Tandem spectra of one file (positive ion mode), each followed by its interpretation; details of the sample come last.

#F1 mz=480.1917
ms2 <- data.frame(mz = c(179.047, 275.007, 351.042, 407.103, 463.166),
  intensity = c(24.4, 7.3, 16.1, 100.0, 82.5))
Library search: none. Tentative formulas, best first: C24H31N3NaO4S+, score 0.10. Neutral losses: NH3 to 463.166. It comes off at 4.5 min.

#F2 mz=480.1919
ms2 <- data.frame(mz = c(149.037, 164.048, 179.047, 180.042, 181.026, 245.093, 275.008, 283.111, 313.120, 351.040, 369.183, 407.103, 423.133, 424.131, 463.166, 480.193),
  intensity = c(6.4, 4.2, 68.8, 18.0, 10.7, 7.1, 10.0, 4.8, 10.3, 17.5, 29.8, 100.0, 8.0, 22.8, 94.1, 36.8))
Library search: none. Tentative formulas, best first: C20H36NO8P2+, score 0.28. Neutral losses: NH3 to 463.166, C4H8 to 424.131. It comes off at 4.3 min.

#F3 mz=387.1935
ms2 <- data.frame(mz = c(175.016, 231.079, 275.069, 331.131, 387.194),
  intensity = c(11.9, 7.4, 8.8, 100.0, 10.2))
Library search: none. Tentative formulas, best first: C19H32O6P+, score 0.61; C24H28NaO3+, score 0.09. Under C19H32O6P+: peaks explained: 331.131 C15H24O6P+, 275.069 C11H16O6P+, 231.079 C10H16O4P+, 175.016 C6H8O4P+. Neutral losses: C4H8 to 331.131. It comes off at 4.7 min.

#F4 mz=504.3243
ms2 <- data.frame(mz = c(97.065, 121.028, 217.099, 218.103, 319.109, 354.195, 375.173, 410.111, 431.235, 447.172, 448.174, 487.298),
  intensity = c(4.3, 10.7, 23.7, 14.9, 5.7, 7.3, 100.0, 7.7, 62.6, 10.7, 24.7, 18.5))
Best ion formula, uncertain: C29H47NO4P+. It comes off at 5.0 min.
Chance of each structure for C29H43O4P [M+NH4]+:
CC(C)(C)c1cc2c(c(C(C)(C)C)c1)OP(=O)(O)Oc1c(cc(C(C)(C)C)cc1C(C)(C)C)C2, p=47%
not listed, p=53%
Fragment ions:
487.298 C29H44O4P+ (NH3 lost)
431.235 C25H36O4P+ (C4H11N lost)
375.173 C21H28O4P+
319.109 C17H20O4P+
217.099 C10H18O3P+
97.065 C6H9O+

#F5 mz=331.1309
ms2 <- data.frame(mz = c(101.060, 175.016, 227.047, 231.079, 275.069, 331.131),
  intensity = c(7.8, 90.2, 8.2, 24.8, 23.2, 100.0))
Best ion formula, uncertain: C15H24O6P+. It comes off at 4.5 min.
Chance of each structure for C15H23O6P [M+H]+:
CCCCOP(=O)(OCC1(CO)COC1)Oc1ccccc1 (in silico), p=15%
not listed, p=85%
Fragment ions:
331.131 C15H24O6P+ precursor
275.069 C11H16O6P+ (C4H8 lost)
231.079 C10H16O4P+
227.047 C10H12O4P+
175.016 C6H8O4P+
101.060 C5H9O2+

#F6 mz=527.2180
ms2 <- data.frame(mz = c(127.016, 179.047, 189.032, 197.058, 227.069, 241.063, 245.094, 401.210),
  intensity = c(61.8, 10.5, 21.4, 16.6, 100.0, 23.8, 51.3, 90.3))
C22H41O10P2+; most likely C22H40O10P2 as [M+H]+. No structure assigned. It comes off at 4.3 min.
Chance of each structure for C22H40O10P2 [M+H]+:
COP(=O)(OC)OCC(CO)(CO)COP(=O)(OC)Oc1ccc(C(C)(C)C)cc1C(C)(C)C (in silico), p=14%
not listed, p=86%
Fragment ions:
401.210 C20H34O6P+
245.094 C11H18O4P+
241.063 C11H14O4P+
227.069 C7H16O6P+
197.058 C6H14O5P+
189.032 C7H10O4P+
179.047 C6H12O4P+
127.016 C2H8O4P+

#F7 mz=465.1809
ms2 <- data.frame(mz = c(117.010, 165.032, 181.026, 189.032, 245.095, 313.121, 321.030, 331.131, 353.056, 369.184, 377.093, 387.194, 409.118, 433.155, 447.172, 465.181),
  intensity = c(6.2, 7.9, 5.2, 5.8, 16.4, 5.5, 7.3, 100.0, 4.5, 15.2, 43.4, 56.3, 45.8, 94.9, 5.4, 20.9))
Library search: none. Tentative formulas, best first: C20H35O8P2+, score 0.73. Top candidate: [M+H]+ of C20H34O8P2. Under C20H35O8P2+: fragment formulas: 447.172 C20H33O7P2+, 433.155 C19H31O7P2+, 409.118 C16H27O8P2+, 377.093 C15H23O7P2+, 369.184 C19H30O5P+, 353.056 C12H19O8P2+, 321.030 C11H15O7P2+, 313.121 C15H22O5P+, 245.095 C11H18O4P+, 189.032 C7H10O4P+, 181.026 C5H10O5P+, 165.032 C5H10O4P+. Neutral losses: CH4O to 433.155, C4H8 to 409.118. It comes off at 4.3 min.

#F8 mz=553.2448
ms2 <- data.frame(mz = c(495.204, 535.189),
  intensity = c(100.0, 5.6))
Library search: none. Tentative formulas, best first: C26H42NaO9S+, score 0.24. It comes off at 4.1 min.

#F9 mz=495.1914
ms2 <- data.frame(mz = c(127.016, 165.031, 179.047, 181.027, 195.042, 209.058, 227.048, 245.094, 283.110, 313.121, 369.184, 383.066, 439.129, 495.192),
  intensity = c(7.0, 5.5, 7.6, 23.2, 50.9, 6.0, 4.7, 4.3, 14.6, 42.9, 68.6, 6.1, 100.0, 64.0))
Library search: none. Tentative formulas, best first: C21H37O9P2+, score 0.84. Top candidate: [M+H]+ of C21H36O9P2. Under C21H37O9P2+: fragment formulas: 439.129 C17H29O9P2+, 383.066 C13H21O9P2+, 369.184 C19H30O5P+, 313.121 C15H22O5P+, 283.110 C14H20O4P+, 245.094 C11H18O4P+, 227.048 C10H12O4P+, 209.058 C7H14O5P+, 195.042 C6H12O5P+, 181.027 C5H10O5P+, 179.047 C6H12O4P+, 165.031 C5H10O4P+, 127.016 C2H8O4P+. Neutral losses: C4H8 to 439.129. It comes off at 4.4 min.

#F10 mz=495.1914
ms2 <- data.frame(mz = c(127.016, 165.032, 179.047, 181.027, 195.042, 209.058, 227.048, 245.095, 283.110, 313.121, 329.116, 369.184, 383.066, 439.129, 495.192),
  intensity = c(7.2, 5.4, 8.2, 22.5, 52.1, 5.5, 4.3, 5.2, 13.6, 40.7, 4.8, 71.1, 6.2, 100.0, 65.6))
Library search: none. Tentative formulas, best first: C21H37O9P2+, score 0.84. Top candidate: [M+H]+ of C21H36O9P2. Under C21H37O9P2+: peaks explained: 439.129 C17H29O9P2+, 383.066 C13H21O9P2+, 369.184 C19H30O5P+, 329.116 C15H22O6P+, 313.121 C15H22O5P+, 283.110 C14H20O4P+, 245.095 C11H18O4P+, 227.048 C10H12O4P+, 209.058 C7H14O5P+, 195.042 C6H12O5P+, 181.027 C5H10O5P+, 179.047 C6H12O4P+, 165.032 C5H10O4P+, 127.016 C2H8O4P+. Neutral losses: C4H8 to 439.129. It comes off at 4.2 min.

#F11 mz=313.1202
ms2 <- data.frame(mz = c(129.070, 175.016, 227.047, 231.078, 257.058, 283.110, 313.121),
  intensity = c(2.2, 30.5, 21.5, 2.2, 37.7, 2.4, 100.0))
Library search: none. Tentative formulas, best first: C15H22O5P+, score 0.69; C20H18NaO2+, score 0.17. Top candidate: [M+H]+ of C15H21O5P. Under C15H22O5P+: main product ions: 283.110 C14H20O4P+, 257.058 C11H14O5P+, 231.078 C10H16O4P+, 227.047 C10H12O4P+, 175.016 C6H8O4P+, 129.070 C10H9+. Neutral losses: C4H8 to 257.058. It comes off at 4.8 min.

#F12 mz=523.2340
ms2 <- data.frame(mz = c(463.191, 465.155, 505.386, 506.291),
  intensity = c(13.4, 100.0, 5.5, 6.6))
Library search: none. Tentative formulas, best first: C31H31N4O4+, score 0.08. It comes off at 4.1 min.

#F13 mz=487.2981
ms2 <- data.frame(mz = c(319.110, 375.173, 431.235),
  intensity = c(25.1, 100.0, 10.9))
[M+H]+ of C29H43O4P; best candidate, uncertain: CC(C)(C)c1cc2c(c(C(C)(C)C)c1)OP(=O)(O)Oc1c(cc(C(C)(C)C)cc1C(C)(C)C)C2. Class: Organic phosphoric acids and derivatives. It comes off at 5.0 min.
Chance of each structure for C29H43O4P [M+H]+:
CC(C)(C)c1cc2c(c(C(C)(C)C)c1)OP(=O)(O)Oc1c(cc(C(C)(C)C)cc1C(C)(C)C)C2, p=54%
CC(C)(C)c1ccc2c(C(C)(C)C)c1Cc1c(C(C)(C)C)ccc(c1C(C)(C)C)OP(=O)(O)O2, p=4%
COP1(=O)Oc2c(cc(C(C)(C)C)cc2C(C)(C)C)-c2cc(C(C)(C)C)cc(C(C)(C)C)c2O1, p=4%
CC(C)(C)c1cc2c(c(C(C)(C)C)c1)Cc1c(cc(C(C)(C)C)cc1C(C)(C)C)OP(=O)(O)O2, p=4%
not listed, p=34%
Fragment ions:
431.235 C25H36O4P+ (C4H8 lost)
375.173 C21H28O4P+
319.110 C17H20O4P+

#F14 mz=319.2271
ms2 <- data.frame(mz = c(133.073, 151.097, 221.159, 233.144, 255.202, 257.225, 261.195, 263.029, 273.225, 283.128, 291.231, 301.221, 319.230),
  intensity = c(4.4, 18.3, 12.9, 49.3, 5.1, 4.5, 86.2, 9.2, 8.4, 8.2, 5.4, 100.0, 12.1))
Best ion formula, uncertain: C20H31O3+. Much of the strong signal is not assigned to this ion. It comes off at 4.9 min.

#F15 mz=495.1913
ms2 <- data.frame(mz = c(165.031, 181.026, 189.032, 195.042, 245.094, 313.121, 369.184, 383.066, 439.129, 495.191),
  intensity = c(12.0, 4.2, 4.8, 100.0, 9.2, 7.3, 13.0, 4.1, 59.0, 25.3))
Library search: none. Tentative formulas, best first: C21H37O9P2+, score 0.73. Top candidate: [M+H]+ of C21H36O9P2. Under C21H37O9P2+: fragment formulas: 439.129 C17H29O9P2+, 383.066 C13H21O9P2+, 369.184 C19H30O5P+, 313.121 C15H22O5P+, 245.094 C11H18O4P+, 195.042 C6H12O5P+, 189.032 C7H10O4P+, 181.026 C5H10O5P+, 165.031 C5H10O4P+. Neutral losses: C4H8 to 439.129. It comes off at 4.7 min.

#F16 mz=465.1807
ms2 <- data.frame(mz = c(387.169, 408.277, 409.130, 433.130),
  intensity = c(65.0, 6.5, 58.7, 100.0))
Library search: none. No formula scored well. It comes off at 4.1 min.

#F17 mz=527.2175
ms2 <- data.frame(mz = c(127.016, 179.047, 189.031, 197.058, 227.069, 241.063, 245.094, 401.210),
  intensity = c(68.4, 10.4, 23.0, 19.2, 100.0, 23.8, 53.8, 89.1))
C22H41O10P2+; most likely C22H40O10P2 as [M+H]+. No structure assigned. It comes off at 4.5 min.
Chance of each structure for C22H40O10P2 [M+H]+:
COP(=O)(OC)OCC(CO)(CO)COP(=O)(OC)Oc1ccc(C(C)(C)C)cc1C(C)(C)C (in silico), p=14%
not listed, p=86%
Fragment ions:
401.210 C20H34O6P+
245.094 C11H18O4P+
241.063 C11H14O4P+
227.069 C7H16O6P+
197.058 C6H14O5P+
189.031 C7H10O4P+
179.047 C6H12O4P+
127.016 C2H8O4P+

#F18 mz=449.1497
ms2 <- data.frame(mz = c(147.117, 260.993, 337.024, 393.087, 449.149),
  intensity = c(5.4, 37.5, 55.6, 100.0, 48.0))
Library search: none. Tentative formulas, best first: C19H31O8P2+, score 0.32. Neutral losses: C4H8 to 393.087. Small ions: 147.117 C11H15+. It comes off at 4.9 min.

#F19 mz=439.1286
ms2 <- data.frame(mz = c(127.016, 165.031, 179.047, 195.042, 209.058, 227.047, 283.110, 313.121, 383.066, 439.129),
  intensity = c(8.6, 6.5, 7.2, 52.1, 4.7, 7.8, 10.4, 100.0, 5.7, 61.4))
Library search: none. Tentative formulas, best first: C17H29O9P2+, score 0.55; C22H25NaO6P+, score 0.31. Top candidate: [M+H]+ of C17H28O9P2. Under C17H29O9P2+: fragments: 383.066 C13H21O9P2+, 313.121 C15H22O5P+, 283.110 C14H20O4P+, 227.047 C10H12O4P+, 209.058 C7H14O5P+, 195.042 C6H12O5P+, 179.047 C6H12O4P+, 165.031 C5H10O4P+, 127.016 C2H8O4P+. It comes off at 4.5 min.

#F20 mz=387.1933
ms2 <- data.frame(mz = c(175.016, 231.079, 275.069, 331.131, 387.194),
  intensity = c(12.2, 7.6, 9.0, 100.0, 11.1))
Best ion formula, uncertain: C22H23N6O+. Another ion of the same compound would help confirm this. It comes off at 4.5 min.
Fragment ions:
387.194 C22H23N6O+ precursor
331.131 C18H15N6O+ (C4H8 lost)

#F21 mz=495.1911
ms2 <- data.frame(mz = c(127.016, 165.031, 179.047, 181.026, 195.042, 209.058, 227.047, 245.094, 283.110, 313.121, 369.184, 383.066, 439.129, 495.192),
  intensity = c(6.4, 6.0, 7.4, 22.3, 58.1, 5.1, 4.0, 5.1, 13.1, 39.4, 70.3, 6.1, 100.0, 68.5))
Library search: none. Tentative formulas, best first: C21H37O9P2+, score 0.84. Top candidate: [M+H]+ of C21H36O9P2. Under C21H37O9P2+: main product ions: 439.129 C17H29O9P2+, 383.066 C13H21O9P2+, 369.184 C19H30O5P+, 313.121 C15H22O5P+, 283.110 C14H20O4P+, 245.094 C11H18O4P+, 227.047 C10H12O4P+, 209.058 C7H14O5P+, 195.042 C6H12O5P+, 181.026 C5H10O5P+, 179.047 C6H12O4P+, 165.031 C5H10O4P+, 127.016 C2H8O4P+. Neutral losses: C4H8 to 439.129. It comes off at 4.6 min.

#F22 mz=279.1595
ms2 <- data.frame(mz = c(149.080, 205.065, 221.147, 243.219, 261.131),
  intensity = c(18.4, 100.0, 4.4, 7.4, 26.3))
Composition C16H23O4+; not identified further. A better scan would help confirm this. Much of the strong signal is not assigned to this ion. It comes off at 4.9 min.

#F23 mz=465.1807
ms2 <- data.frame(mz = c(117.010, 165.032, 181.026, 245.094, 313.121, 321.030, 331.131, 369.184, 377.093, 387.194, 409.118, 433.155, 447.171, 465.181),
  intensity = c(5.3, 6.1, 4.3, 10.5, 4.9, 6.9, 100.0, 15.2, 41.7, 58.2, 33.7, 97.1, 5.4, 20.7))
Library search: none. Tentative formulas, best first: C20H35O8P2+, score 0.81. Top candidate: [M+H]+ of C20H34O8P2. Under C20H35O8P2+: fragment formulas: 447.171 C20H33O7P2+, 433.155 C19H31O7P2+, 409.118 C16H27O8P2+, 377.093 C15H23O7P2+, 369.184 C19H30O5P+, 321.030 C11H15O7P2+, 313.121 C15H22O5P+, 245.094 C11H18O4P+, 181.026 C5H10O5P+, 165.032 C5H10O4P+. Neutral losses: CH4O to 433.155, C4H8 to 409.118. It comes off at 4.1 min.

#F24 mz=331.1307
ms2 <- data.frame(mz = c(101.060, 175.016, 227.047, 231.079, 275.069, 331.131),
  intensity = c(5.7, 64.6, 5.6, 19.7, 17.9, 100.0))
Best ion formula, uncertain: C15H24O6P+. It comes off at 4.6 min.
Chance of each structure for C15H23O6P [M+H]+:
CCCCOP(=O)(OCC1(CO)COC1)Oc1ccccc1 (in silico), p=15%
not listed, p=85%
Fragment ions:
331.131 C15H24O6P+ precursor
275.069 C11H16O6P+ (C4H8 lost)
231.079 C10H16O4P+
227.047 C10H12O4P+
175.016 C6H8O4P+
101.060 C5H9O2+

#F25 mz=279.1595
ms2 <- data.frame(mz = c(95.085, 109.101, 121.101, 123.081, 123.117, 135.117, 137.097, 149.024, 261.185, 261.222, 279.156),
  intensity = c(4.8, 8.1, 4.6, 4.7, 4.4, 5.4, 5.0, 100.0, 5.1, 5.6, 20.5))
C16H23O4+; most likely C16H22O4 as [M+H]+. No structure assigned. It comes off at 4.9 min.
Chance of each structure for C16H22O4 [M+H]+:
Dibutyl phthalate, CCCCOC(=O)c1ccccc1C(=O)OCCCC, p=30%
Diisobutyl phthalate, CC(C)COC(=O)c1ccccc1C(=O)OCC(C)C, p=7%
MEHP, CCCCC(CC)COC(=O)c1ccccc1C(=O)O, p=5%
not listed, p=58%
Fragment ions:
279.156 C16H23O4+ precursor
149.024 C8H5O3+
137.097 C9H13O+
135.117 C10H15+
123.117 C9H15+
123.081 C8H11O+
121.101 C9H13+
109.101 C8H13+
95.085 C7H11+

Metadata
Mass spectrometer: LTQ Velos ETD
Study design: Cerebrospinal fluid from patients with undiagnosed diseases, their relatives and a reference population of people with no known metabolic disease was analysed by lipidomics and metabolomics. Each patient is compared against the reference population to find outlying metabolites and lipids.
Run type: pooled QC
Method: LC-MS/MS lipidomics, positive mode
Title: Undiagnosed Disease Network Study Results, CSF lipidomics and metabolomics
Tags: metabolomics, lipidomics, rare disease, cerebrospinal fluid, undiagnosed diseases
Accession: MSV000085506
